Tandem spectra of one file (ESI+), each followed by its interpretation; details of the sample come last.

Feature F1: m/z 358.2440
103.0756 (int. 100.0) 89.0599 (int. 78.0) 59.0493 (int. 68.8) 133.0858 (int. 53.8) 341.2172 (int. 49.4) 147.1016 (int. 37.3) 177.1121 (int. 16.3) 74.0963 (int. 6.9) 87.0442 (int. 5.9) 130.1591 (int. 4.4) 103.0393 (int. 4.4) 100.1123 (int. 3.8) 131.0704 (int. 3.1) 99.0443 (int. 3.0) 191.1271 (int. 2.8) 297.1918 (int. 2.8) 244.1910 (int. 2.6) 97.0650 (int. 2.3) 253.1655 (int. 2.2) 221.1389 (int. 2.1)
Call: [M+NH4]+ of C15H32O8, probably COCCOCCOCCOCCOCCOCCOCCO. Likely class: Organooxygen compounds. Estimated probability 0.78. tR 3.4 min.
Peaks: 341.2172: C15H33O8+; 177.1121: C8H17O4+; 147.1016: C7H15O3+ (piece *CCOCCOCCOC); 103.0756: C5H11O2+ (piece *CCOCCOC); 103.0393: C4H7O3+; 89.0599: C4H9O2+; 87.0442: C4H7O2+; 59.0493: C3H7O+
Structure candidates for C15H32O8 [M+NH4]+, most likely first: 0.78 COCCOCCOCCOCCOCCOCCOCCO; 0.22 none of these

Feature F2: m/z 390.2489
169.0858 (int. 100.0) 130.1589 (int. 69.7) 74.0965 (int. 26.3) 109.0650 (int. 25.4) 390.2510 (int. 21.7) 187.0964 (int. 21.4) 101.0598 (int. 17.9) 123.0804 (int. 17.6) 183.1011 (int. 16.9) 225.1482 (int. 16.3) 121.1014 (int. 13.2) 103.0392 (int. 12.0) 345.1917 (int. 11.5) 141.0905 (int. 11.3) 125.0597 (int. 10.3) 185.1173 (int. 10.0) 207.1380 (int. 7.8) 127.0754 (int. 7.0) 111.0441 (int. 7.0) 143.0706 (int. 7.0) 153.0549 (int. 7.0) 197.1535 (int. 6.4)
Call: Tentative composition C19H36NO7+. Estimated probability 0.88. tR 3.5 min.
Peaks: 390.2510: C19H36NO7+ precursor; 345.1917: C17H29O7+; 225.1482: C13H21O3+; 207.1380: C13H19O2+; 197.1535: C12H21O2+; 187.0964: C9H15O4+; 185.1173: C10H17O3+; 183.1011: C10H15O3+; 169.0858: C9H13O3+; 153.0549: C8H9O3+; 143.0706: C7H11O3+; 141.0905: C8H13O2+; 127.0754: C7H11O2+; 125.0597: C7H9O2+; 123.0804: C8H11O+; 121.1014: C9H13+; 111.0441: C6H7O2+; 109.0650: C7H9O+; 103.0392: C4H7O3+; 101.0598: C5H9O2+

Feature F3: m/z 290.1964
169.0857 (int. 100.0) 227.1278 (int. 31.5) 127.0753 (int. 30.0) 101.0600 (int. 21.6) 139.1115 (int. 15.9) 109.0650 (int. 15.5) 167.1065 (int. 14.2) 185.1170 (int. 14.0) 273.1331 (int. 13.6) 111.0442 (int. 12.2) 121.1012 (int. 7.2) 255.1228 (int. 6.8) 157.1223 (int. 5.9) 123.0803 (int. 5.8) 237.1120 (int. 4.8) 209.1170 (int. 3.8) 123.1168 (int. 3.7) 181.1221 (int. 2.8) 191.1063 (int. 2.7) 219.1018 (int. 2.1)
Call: Tentative composition C14H28NO5+. Estimated probability 0.55. tR 3.5 min.
Peaks: 227.1278: C12H19O4+; 185.1170: C10H17O3+; 157.1223: C9H17O2+; 139.1115: C9H15O+; 127.0753: C7H11O2+; 123.0803: C8H11O+; 121.1012: C9H13+; 111.0442: C6H7O2+; 109.0650: C7H9O+; 101.0600: C5H9O2+

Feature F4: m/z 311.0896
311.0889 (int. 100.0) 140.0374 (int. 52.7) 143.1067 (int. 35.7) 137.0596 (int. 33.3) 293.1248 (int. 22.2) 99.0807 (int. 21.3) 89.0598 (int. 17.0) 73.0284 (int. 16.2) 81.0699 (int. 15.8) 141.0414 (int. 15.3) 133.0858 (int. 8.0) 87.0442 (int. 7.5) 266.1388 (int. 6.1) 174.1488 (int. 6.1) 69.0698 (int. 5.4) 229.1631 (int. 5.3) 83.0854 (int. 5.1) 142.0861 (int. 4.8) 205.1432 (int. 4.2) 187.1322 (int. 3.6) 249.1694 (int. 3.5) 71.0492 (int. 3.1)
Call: Tentative composition C16H16NaO5+. A better scan would help confirm this. tR 3.5 min.

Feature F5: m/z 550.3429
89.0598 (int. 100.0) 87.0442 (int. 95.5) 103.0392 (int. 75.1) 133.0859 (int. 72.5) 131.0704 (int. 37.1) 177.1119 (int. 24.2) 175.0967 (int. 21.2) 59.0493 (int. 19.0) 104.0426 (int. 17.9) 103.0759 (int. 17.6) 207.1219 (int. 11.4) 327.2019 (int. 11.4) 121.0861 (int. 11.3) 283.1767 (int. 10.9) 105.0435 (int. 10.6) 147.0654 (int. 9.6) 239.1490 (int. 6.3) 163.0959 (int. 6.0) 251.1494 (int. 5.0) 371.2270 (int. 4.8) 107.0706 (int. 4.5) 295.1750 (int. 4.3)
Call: Likely formula C23H48O13 ([M+NH4]+, ion C23H52NO13+). Estimated probability 0.85. tR 3.5 min.
Peaks: 371.2270: C16H35O9+; 327.2019: C14H31O8+; 295.1750: C13H27O7+; 283.1767: C12H27O7+; 251.1494: C11H23O6+; 239.1490: C10H23O6+; 207.1219: C9H19O5+; 177.1119: C8H17O4+; 175.0967: C8H15O4+; 163.0959: C7H15O4+; 147.0654: C6H11O4+; 131.0704: C6H11O3+; 121.0861: C5H13O3+; 107.0706: C4H11O3+; 103.0759: C5H11O2+; 103.0392: C4H7O3+; 89.0598: C4H9O2+; 87.0442: C4H7O2+; 59.0493: C3H7O+

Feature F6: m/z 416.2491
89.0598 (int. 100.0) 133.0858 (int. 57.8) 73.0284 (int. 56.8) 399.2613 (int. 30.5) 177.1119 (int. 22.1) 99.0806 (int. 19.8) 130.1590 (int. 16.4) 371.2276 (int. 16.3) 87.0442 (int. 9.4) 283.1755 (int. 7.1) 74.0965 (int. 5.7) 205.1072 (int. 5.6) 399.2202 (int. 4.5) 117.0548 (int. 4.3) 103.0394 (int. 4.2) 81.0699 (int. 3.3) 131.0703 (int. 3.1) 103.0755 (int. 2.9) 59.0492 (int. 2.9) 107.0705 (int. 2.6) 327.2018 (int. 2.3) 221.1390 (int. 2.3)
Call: Tentative composition C17H38NO10+. A better scan would help confirm this. Estimated probability 0.72. tR 3.6 min.
Peaks: 399.2202: C17H35O10+; 371.2276: C16H35O9+; 283.1755: C12H27O7+; 205.1072: C9H17O5+; 177.1119: C8H17O4+; 117.0548: C5H9O3+; 103.0394: C4H7O3+; 99.0806: C6H11O+; 89.0598: C4H9O2+; 87.0442: C4H7O2+; 73.0284: C3H5O2+
Structure candidates for C17H34O10 [M+NH4]+, most likely first: 0.24 O=C(O)CCOCCOCCOCCOCCOCCOCCOCCO; 0.09 COC(=O)COCCOCCOCCOCCOCCOCCOCCO; 0.67 none of these

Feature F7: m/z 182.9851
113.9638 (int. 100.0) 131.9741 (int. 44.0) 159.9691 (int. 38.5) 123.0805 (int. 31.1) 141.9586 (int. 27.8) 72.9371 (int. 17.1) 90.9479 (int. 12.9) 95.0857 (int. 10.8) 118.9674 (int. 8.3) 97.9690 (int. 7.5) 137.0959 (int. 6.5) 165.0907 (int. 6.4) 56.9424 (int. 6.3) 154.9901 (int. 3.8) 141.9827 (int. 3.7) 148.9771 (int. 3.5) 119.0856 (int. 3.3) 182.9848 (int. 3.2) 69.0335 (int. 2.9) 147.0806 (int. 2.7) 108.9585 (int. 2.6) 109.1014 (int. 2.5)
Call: Probably not a sample metabolite as such: iron adduct ion, FeC5H7N2O2+. A better scan would help confirm this. Estimated probability 0.87. tR 3.6 min.

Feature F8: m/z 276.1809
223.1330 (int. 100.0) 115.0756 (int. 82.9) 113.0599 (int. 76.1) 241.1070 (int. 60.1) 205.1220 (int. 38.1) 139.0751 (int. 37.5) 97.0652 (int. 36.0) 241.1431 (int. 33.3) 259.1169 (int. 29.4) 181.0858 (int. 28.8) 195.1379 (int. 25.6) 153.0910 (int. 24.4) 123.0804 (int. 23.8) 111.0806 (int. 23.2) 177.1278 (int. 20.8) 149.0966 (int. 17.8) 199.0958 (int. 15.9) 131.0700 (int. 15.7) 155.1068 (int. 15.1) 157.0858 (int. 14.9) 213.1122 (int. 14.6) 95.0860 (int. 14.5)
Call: Likely formula C13H22O5 ([M+NH4]+, ion C13H26NO5+). Estimated probability 0.87. tR 3.6 min.
Peaks: 241.1431: C13H21O4+; 223.1330: C13H19O3+; 213.1122: C11H17O4+; 205.1220: C13H17O2+; 199.0958: C10H15O4+; 195.1379: C12H19O2+; 181.0858: C10H13O3+; 177.1278: C12H17O+; 157.0858: C8H13O3+; 155.1068: C9H15O2+; 149.0966: C10H13O+; 139.0751: C8H11O2+; 131.0700: C6H11O3+; 123.0804: C8H11O+; 115.0756: C6H11O2+; 113.0599: C6H9O2+; 111.0806: C7H11O+; 97.0652: C6H9O+; 95.0860: C7H11+

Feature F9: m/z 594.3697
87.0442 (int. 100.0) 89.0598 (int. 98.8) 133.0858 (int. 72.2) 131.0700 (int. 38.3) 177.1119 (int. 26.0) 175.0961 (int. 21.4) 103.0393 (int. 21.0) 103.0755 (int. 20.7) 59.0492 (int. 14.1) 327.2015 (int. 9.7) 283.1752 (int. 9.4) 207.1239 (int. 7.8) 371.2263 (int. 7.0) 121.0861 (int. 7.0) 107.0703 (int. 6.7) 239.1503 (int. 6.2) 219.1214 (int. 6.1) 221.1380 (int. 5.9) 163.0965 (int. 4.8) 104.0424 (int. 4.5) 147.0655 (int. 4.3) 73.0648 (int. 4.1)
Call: Likely formula C25H52O14 ([M+NH4]+, ion C25H56NO14+). Estimated probability 0.81. tR 3.6 min.
Peaks: 371.2263: C16H35O9+; 327.2015: C14H31O8+; 283.1752: C12H27O7+; 239.1503: C10H23O6+; 221.1380: C10H21O5+; 219.1214: C10H19O5+; 207.1239: C9H19O5+; 177.1119: C8H17O4+; 175.0961: C8H15O4+; 163.0965: C7H15O4+; 147.0655: C6H11O4+; 131.0700: C6H11O3+; 121.0861: C5H13O3+; 107.0703: C4H11O3+; 103.0755: C5H11O2+; 103.0393: C4H7O3+; 89.0598: C4H9O2+; 87.0442: C4H7O2+; 73.0648: C4H9O+; 59.0492: C3H7O+

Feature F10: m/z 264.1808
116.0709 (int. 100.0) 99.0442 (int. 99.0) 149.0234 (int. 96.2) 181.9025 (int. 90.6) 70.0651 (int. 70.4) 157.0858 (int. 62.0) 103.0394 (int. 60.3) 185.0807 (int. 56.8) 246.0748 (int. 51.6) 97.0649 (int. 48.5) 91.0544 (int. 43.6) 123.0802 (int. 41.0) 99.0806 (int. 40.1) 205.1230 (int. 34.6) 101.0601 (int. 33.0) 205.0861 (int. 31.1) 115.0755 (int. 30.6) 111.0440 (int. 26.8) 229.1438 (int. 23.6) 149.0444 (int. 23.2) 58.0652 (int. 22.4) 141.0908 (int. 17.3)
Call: Composition C12H26NO5+; not identified further. A better scan would help confirm this. Estimated probability 0.90. tR 3.6 min.
Peaks: 229.1438: C12H21O4+; 149.0444: C5H9O5+; 141.0908: C8H13O2+; 123.0802: C8H11O+; 115.0755: C6H11O2+; 111.0440: C6H7O2+; 103.0394: C4H7O3+; 101.0601: C5H9O2+; 99.0806: C6H11O+; 99.0442: C5H7O2+; 97.0649: C6H9O+; 91.0544: C7H7+

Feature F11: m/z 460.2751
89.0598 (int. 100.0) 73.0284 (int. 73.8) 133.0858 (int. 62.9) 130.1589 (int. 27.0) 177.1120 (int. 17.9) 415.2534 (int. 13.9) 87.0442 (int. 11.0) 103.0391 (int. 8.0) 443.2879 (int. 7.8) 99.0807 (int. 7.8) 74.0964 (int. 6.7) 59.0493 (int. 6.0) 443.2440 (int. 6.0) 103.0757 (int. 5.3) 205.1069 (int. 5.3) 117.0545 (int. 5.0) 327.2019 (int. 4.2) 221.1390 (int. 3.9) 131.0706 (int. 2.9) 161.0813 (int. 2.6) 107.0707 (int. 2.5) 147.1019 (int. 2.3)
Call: Tentative composition C19H42NO11+. Estimated probability 0.68. tR 3.7 min.
Peaks: 415.2534: C18H39O10+; 327.2019: C14H31O8+; 205.1069: C9H17O5+; 177.1120: C8H17O4+; 117.0545: C5H9O3+; 103.0757: C5H11O2+; 103.0391: C4H7O3+; 99.0807: C6H11O+; 89.0598: C4H9O2+; 87.0442: C4H7O2+; 73.0284: C3H5O2+; 59.0493: C3H7O+

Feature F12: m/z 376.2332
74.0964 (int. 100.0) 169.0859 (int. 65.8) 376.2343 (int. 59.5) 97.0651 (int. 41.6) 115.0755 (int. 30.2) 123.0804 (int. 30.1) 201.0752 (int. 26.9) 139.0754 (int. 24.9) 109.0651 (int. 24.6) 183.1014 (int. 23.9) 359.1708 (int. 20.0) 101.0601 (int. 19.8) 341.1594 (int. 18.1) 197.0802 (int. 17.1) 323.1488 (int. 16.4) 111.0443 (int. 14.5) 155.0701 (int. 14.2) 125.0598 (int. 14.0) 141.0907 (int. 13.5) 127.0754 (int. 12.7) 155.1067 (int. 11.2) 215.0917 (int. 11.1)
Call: Tentative composition C18H34NO7+. Estimated probability 0.76. tR 3.7 min.
Peaks: 376.2343: C18H34NO7+ precursor; 215.0917: C10H15O5+; 201.0752: C9H13O5+; 197.0802: C10H13O4+; 183.1014: C10H15O3+; 169.0859: C9H13O3+; 155.1067: C9H15O2+; 155.0701: C8H11O3+; 141.0907: C8H13O2+; 139.0754: C8H11O2+; 127.0754: C7H11O2+; 125.0598: C7H9O2+; 123.0804: C8H11O+; 115.0755: C6H11O2+; 111.0443: C6H7O2+; 109.0651: C7H9O+; 101.0601: C5H9O2+; 97.0651: C6H9O+

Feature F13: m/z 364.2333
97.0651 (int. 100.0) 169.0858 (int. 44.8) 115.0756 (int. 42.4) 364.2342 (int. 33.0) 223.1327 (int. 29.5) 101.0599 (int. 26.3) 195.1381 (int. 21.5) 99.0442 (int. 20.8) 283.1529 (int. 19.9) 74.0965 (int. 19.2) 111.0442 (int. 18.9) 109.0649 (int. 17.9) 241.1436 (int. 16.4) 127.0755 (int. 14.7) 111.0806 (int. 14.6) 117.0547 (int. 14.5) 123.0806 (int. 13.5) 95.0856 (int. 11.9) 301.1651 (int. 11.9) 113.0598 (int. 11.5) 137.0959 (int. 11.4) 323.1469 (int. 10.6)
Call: Likely formula C17H30O7 ([M+NH4]+, ion C17H34NO7+). Estimated probability 0.87. tR 3.7 min.
Peaks: 364.2342: C17H34NO7+ precursor; 301.1651: C15H25O6+; 283.1529: C15H23O5+; 195.1381: C12H19O2+; 169.0858: C9H13O3+; 137.0959: C9H13O+; 127.0755: C7H11O2+; 123.0806: C8H11O+; 117.0547: C5H9O3+; 115.0756: C6H11O2+; 113.0598: C6H9O2+; 111.0806: C7H11O+; 111.0442: C6H7O2+; 109.0649: C7H9O+; 101.0599: C5H9O2+; 99.0442: C5H7O2+; 97.0651: C6H9O+; 95.0856: C7H11+

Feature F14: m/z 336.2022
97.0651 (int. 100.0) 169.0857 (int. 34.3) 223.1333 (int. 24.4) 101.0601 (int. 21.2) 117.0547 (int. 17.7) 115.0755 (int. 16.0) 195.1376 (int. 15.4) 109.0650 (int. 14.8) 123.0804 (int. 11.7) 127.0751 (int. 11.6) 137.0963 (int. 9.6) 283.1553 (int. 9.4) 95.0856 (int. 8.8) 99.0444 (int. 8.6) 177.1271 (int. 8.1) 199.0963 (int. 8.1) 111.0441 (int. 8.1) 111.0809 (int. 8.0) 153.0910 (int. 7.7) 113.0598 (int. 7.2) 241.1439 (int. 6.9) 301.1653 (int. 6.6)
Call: Likely formula C15H26O7 ([M+NH4]+, ion C15H30NO7+). Estimated probability 0.79. tR 3.7 min.
Peaks: 301.1653: C15H25O6+; 283.1553: C15H23O5+; 241.1439: C13H21O4+; 223.1333: C13H19O3+; 195.1376: C12H19O2+; 177.1271: C12H17O+; 169.0857: C9H13O3+; 153.0910: C9H13O2+; 137.0963: C9H13O+; 127.0751: C7H11O2+; 123.0804: C8H11O+; 117.0547: C5H9O3+; 115.0755: C6H11O2+; 113.0598: C6H9O2+; 111.0809: C7H11O+; 111.0441: C6H7O2+; 109.0650: C7H9O+; 101.0601: C5H9O2+; 99.0444: C5H7O2+; 97.0651: C6H9O+; 95.0856: C7H11+

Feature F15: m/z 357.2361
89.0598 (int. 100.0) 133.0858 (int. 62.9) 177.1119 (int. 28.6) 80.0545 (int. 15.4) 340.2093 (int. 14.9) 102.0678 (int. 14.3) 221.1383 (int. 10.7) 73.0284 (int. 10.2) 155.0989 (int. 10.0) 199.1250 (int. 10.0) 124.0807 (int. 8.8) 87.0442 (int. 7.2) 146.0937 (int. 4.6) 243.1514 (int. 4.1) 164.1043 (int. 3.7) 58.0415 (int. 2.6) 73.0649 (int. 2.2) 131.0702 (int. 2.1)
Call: Neutral losses: NH3 to 340.2093. Fragments with one fitting formula: 89.0598 C4H9O2+, 87.0442 C4H7O2+, 73.0284 C3H5O2+. tR 3.8 min.

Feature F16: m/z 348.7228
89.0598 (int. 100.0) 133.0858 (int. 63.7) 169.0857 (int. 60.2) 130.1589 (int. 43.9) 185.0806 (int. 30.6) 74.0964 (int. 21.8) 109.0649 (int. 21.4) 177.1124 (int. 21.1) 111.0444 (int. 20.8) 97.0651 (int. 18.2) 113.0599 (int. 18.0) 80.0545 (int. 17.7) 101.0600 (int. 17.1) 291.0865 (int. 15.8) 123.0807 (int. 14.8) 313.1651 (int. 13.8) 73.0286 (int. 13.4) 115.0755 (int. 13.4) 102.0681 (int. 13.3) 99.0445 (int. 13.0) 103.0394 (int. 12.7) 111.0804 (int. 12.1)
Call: Fragments with one fitting formula: 130.1589 C8H20N+, 103.0394 C4H7O3+, 101.0600 C5H9O2+, 99.0445 C5H7O2+, 89.0598 C4H9O2+, 74.0964 C4H12N+, 73.0286 C3H5O2+. tR 3.8 min.

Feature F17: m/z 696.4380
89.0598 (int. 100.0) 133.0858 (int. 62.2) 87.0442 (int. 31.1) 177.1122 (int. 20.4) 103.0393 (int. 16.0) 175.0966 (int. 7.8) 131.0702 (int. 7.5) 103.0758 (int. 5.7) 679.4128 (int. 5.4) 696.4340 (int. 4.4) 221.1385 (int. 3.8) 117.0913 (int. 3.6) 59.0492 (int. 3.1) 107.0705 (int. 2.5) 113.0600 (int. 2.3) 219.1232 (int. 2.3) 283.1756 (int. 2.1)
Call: [M+NH4]+ of C30H62O16, probably HO-PEG15-OH, OCCOCCOCCOCCOCCOCCOCCOCCOCCOCCOCCOCCOCCOCCOCCO. Estimated probability 0.87. tR 3.8 min.
Peaks: 696.4340: C30H66NO16+ precursor; 679.4128: C30H63O16+; 177.1122: C8H17O4+ (piece *CCOCCOCCOCCO); 175.0966: C8H15O4+; 131.0702: C6H11O3+; 103.0758: C5H11O2+; 103.0393: C4H7O3+; 89.0598: C4H9O2+ (piece *CCOCCO); 87.0442: C4H7O2+
Structure candidates for C30H62O16 [M+NH4]+, most likely first: 0.87 HO-PEG15-OH, OCCOCCOCCOCCOCCOCCOCCOCCOCCOCCOCCOCCOCCOCCOCCO; 0.13 none of these

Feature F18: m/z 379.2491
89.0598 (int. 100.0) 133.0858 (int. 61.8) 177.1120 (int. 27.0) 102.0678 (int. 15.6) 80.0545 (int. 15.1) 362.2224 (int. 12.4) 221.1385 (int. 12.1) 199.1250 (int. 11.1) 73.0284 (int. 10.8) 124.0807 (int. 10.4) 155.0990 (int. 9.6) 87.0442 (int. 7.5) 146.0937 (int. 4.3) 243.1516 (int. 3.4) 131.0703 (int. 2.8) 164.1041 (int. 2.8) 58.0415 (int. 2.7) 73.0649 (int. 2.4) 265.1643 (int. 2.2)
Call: Tentative composition C22H35O5+. Estimated probability 0.74. tR 3.8 min.
Peaks: 87.0442: C4H7O2+; 73.0284: C3H5O2+

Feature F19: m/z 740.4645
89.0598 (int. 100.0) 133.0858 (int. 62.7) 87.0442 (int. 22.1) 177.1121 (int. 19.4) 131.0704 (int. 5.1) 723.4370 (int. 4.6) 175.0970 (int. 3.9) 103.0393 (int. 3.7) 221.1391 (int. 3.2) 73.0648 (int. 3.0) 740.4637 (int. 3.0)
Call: [M+NH4]+ of C32H66O17, probably HO-PEG16-OH, OCCOCCOCCOCCOCCOCCOCCOCCOCCOCCOCCOCCOCCOCCOCCOCCO. Estimated probability 0.83. tR 3.8 min.
Peaks: 740.4637: C32H70NO17+ precursor; 723.4370: C32H67O17+; 177.1121: C8H17O4+ (piece *CCOCCOCCOCCO); 131.0704: C6H11O3+; 89.0598: C4H9O2+ (piece *CCOCCO); 87.0442: C4H7O2+
Structure candidates for C32H66O17 [M+NH4]+, most likely first: 0.83 HO-PEG16-OH, OCCOCCOCCOCCOCCOCCOCCOCCOCCOCCOCCOCCOCCOCCOCCOCCO; 0.17 none of these

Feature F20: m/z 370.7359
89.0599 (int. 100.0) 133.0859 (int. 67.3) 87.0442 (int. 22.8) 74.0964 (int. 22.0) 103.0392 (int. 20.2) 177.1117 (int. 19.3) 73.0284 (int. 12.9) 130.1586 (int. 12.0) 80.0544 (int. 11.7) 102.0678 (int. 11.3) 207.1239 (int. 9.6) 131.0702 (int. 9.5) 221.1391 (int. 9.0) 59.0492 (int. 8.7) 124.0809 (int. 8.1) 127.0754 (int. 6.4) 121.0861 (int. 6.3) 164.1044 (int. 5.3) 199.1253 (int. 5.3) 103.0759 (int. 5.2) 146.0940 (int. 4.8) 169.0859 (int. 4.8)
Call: Fragments with one fitting formula: 130.1586 C8H20N+, 121.0861 C5H13O3+, 103.0759 C5H11O2+, 103.0392 C4H7O3+, 89.0599 C4H9O2+, 87.0442 C4H7O2+, 74.0964 C4H12N+, 73.0284 C3H5O2+, 59.0492 C3H7O+. tR 3.8 min.

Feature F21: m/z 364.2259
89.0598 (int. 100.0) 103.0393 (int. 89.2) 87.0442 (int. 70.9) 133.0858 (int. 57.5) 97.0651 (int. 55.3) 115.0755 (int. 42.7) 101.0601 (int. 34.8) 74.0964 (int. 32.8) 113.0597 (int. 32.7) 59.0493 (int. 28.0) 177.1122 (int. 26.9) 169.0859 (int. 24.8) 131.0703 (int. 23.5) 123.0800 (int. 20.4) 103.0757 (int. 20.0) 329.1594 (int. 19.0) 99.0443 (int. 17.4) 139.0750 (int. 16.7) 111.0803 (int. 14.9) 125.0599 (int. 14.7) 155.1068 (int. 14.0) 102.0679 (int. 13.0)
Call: Fragments with one fitting formula: 103.0757 C5H11O2+, 103.0393 C4H7O3+, 101.0601 C5H9O2+, 89.0598 C4H9O2+, 87.0442 C4H7O2+, 74.0964 C4H12N+, 59.0493 C3H7O+. tR 3.8 min.

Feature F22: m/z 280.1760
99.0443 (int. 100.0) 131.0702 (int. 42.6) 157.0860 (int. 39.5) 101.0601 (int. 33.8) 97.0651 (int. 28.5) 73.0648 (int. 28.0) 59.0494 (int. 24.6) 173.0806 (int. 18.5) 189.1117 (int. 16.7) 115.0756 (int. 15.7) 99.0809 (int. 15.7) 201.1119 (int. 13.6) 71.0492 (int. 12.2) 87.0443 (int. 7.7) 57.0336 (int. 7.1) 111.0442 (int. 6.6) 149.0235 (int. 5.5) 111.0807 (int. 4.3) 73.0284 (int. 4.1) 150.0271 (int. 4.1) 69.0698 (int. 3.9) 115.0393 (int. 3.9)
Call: Tentative composition C12H26NO6+. Another ion of the same compound would help confirm this. Estimated probability 0.76. tR 3.8 min.
Peaks: 201.1119: C10H17O4+; 189.1117: C9H17O4+; 131.0702: C6H11O3+; 115.0756: C6H11O2+; 111.0807: C7H11O+; 111.0442: C6H7O2+; 101.0601: C5H9O2+; 99.0809: C6H11O+; 99.0443: C5H7O2+; 97.0651: C6H9O+; 87.0443: C4H7O2+; 73.0648: C4H9O+; 73.0284: C3H5O2+; 71.0492: C4H7O+; 59.0494: C3H7O+; 57.0336: C3H5O+

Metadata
Source given for the study: Cyanobacteria
Mass spectrometer: Q Exactive
Study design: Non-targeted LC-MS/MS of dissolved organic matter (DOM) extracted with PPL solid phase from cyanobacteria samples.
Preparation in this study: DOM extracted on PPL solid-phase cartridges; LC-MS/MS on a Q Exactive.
Material: dissolved organic matter PPL extract
Extract: PPL solid phase extraction
Project: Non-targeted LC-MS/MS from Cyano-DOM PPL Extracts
